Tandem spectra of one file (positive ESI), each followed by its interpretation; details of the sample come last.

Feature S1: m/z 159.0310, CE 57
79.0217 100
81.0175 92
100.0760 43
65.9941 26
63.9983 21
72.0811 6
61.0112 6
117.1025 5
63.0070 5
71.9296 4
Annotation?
Unassigned. Retention 0.7 min.

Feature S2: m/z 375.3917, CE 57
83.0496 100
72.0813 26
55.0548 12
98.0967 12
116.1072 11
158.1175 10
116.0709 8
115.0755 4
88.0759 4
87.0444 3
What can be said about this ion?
Low-mass fragments fit 158.1175 C8H16NO2+, 116.1072 C6H14NO+, 116.0709 C5H10NO2+, 98.0967 C6H12N+, 83.0496 C5H7O+, 72.0813 C4H10N+, 55.0548 C4H7+. Retention 2.1 min.

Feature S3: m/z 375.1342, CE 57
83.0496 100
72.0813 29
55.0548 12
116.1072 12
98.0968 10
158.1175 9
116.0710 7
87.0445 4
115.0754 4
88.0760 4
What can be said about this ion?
Tentative formulas, best first: C22H19N2O4+, score 0.81. If right, neutral C22H18N2O4, [M+H]+. Under C22H19N2O4+: main product ions: 116.0710 C5H10NO2+, 115.0754 C6H11O2+, 87.0445 C4H7O2+, 83.0496 C5H7O+, 72.0813 C4H10N+, 55.0548 C4H7+. The spectrum may be mixed. Retention 2.1 min.

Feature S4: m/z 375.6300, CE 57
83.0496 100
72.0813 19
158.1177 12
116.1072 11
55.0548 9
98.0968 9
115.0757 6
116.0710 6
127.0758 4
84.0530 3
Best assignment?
Low-mass fragments fit 158.1177 C8H16NO2+, 116.1072 C6H14NO+, 116.0710 C5H10NO2+, 115.0757 C6H11O2+, 98.0968 C6H12N+, 83.0496 C5H7O+, 72.0813 C4H10N+, 55.0548 C4H7+. The spectrum may be mixed. Retention 2.1 min.

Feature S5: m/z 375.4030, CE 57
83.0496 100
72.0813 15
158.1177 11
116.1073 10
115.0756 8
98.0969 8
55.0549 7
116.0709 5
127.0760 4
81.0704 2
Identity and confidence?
Low-mass fragments fit 158.1177 C8H16NO2+, 116.1073 C6H14NO+, 116.0709 C5H10NO2+, 115.0756 C6H11O2+, 98.0969 C6H12N+, 83.0496 C5H7O+, 72.0813 C4H10N+. The spectrum may be mixed. Retention 2.1 min.

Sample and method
Acquired on: Thermo Q Exactive HF hybrid Orbitrap
Sample: material: bacterial growth medium; run type: medium control; medium: Brain Heart Infusion; dose: 20 µM; chromatography: HILIC; ACQUITY UPLC BEH Amide (150 x 2.1mm,1.7um); sample source: bacterial growth media
Project: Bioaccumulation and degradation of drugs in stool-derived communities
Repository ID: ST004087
